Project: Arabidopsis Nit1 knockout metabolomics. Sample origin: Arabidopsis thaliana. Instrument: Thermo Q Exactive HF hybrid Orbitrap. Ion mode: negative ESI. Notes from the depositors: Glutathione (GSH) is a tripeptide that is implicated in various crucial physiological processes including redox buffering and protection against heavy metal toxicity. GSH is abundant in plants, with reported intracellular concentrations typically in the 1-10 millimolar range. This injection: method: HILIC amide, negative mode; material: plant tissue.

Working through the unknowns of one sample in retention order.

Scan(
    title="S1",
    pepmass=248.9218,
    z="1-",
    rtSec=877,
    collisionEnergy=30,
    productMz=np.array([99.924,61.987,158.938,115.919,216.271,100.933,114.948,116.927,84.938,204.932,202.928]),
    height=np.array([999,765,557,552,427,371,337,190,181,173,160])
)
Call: Reads as inorganic or metal-containing ion. Confidence 0.80.

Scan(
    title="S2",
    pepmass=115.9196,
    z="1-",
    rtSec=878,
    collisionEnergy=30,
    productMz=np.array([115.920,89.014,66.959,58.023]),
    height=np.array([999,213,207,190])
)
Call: Reads as inorganic or metal-containing ion. This scan alone may not settle the call. Confidence 0.78.

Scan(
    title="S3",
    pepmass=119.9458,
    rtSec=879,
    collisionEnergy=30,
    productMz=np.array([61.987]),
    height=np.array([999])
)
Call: Reads as inorganic or metal-containing ion. Confidence 0.65.

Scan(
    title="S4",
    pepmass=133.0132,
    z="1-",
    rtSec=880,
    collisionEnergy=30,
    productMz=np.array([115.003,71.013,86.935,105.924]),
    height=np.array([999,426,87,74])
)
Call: Composition C4H5O5-; not identified further. This scan alone may not settle the call. Confidence 0.97.
Peaks: 71.013 = C3H3O2- loss of CH2O3; 115.003 = C4H3O4- loss of H2O

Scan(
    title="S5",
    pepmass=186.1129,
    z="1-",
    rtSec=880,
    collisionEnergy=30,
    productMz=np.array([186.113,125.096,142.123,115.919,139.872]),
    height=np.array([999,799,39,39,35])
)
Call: [M-H]- of C9H17NO3; best candidate, uncertain: 9-amino-9-oxononanoic acid, NC(=O)CCCCCCCC(=O)O. Likely class: Fatty Acyls. Confidence 0.50.
Peaks: 125.096 = C8H13O- loss of CH3NO2; 142.123 = C8H16NO- loss of CO2; 186.113 = C9H16NO3- precursor
Candidates for C9H17NO3 [M-H]-, with the chance of each: 0.50 9-amino-9-oxononanoic acid, NC(=O)CCCCCCCC(=O)O; 0.04 8-amino-2-methyl-8-oxooctanoic acid, CC(CCCCCC(N)=O)C(=O)O; 0.46 something else

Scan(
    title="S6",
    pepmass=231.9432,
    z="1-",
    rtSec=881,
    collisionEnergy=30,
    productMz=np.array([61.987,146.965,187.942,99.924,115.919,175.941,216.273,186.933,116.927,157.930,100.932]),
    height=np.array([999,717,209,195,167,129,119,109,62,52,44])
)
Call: Reads as inorganic or metal-containing ion. Confidence 0.80. The spectrum may be mixed.

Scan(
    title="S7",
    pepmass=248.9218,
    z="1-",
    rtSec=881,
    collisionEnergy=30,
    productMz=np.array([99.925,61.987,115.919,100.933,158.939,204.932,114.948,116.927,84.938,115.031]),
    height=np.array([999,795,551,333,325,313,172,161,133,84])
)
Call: Reads as inorganic or metal-containing ion. Confidence 0.80.

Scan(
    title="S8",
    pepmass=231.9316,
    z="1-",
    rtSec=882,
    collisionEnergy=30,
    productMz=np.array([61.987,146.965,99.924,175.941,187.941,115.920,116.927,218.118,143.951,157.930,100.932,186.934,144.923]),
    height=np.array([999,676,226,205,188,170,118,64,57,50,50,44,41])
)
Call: Reads as inorganic or metal-containing ion. Confidence 0.80.

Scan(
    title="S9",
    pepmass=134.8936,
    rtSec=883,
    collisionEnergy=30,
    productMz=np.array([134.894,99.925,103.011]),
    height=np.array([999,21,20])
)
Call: Reads as inorganic or metal-containing ion. This scan alone may not settle the call. Confidence 0.72.

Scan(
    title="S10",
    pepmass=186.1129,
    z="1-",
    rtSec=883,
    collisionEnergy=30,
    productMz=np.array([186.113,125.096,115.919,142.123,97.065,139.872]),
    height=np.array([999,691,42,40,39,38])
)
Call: [M-H]- of C9H17NO3; best candidate, uncertain: 9-amino-9-oxononanoic acid, NC(=O)CCCCCCCC(=O)O. Confidence 0.50.
Peaks: 97.065 = C6H9O- loss of C3H7NO2; 125.096 = C8H13O- loss of CH3NO2; 142.123 = C8H16NO- loss of CO2; 186.113 = C9H16NO3- precursor
Candidates for C9H17NO3 [M-H]-, with the chance of each: 0.50 9-amino-9-oxononanoic acid, NC(=O)CCCCCCCC(=O)O; 0.04 8-amino-2-methyl-8-oxooctanoic acid, CC(CCCCCC(N)=O)C(=O)O; 0.46 something else

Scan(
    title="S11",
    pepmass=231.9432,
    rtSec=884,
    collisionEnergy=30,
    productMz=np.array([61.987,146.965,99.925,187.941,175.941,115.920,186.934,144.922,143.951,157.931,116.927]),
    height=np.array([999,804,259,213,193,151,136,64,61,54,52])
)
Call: Reads as inorganic or metal-containing ion. Confidence 0.80. The spectrum may be mixed.

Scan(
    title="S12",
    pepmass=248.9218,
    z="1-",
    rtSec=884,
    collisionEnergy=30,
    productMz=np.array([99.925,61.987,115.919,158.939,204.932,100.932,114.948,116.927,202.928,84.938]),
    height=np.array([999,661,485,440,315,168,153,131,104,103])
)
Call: Reads as inorganic or metal-containing ion. Confidence 0.80.

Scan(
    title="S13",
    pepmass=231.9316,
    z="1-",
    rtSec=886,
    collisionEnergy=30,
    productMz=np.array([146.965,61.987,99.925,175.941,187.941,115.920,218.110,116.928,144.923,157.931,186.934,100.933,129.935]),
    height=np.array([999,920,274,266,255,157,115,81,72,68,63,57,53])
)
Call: Reads as inorganic or metal-containing ion. Confidence 0.80.

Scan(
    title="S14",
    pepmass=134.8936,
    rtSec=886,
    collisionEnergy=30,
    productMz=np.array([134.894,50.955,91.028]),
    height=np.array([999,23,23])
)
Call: Reads as inorganic or metal-containing ion. This scan alone may not settle the call. Confidence 0.74.

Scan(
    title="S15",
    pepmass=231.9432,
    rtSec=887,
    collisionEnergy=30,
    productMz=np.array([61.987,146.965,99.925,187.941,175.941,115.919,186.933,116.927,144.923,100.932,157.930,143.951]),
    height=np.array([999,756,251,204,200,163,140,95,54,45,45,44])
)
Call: Reads as inorganic or metal-containing ion. Confidence 0.80. The spectrum may be mixed.

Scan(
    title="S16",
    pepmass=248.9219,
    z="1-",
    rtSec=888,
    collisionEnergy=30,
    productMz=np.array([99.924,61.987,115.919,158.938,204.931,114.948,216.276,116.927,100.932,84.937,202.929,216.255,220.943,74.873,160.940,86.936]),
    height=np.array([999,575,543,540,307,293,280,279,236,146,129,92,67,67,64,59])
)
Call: Reads as inorganic or metal-containing ion. Confidence 0.80.

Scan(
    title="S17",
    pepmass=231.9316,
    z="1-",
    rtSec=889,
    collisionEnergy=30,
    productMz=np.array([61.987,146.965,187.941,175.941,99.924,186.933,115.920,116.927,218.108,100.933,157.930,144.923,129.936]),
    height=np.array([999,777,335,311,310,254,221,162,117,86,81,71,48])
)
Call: Reads as inorganic or metal-containing ion. Confidence 0.80.

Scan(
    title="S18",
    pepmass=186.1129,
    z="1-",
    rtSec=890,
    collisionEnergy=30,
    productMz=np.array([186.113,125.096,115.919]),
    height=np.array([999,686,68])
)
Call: [M-H]- of C9H17NO3; best candidate, uncertain: 9-amino-9-oxononanoic acid, NC(=O)CCCCCCCC(=O)O. Likely class: Fatty Acyls. Confidence 0.50.
Peaks: 125.096 = C8H13O- loss of CH3NO2; 186.113 = C9H16NO3- precursor
Candidates for C9H17NO3 [M-H]-, with the chance of each: 0.50 9-amino-9-oxononanoic acid, NC(=O)CCCCCCCC(=O)O; 0.04 8-amino-2-methyl-8-oxooctanoic acid, CC(CCCCCC(N)=O)C(=O)O; 0.46 something else

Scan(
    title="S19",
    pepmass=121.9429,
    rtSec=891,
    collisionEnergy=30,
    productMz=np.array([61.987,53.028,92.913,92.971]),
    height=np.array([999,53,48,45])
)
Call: Reads as inorganic or metal-containing ion. Confidence 0.65.
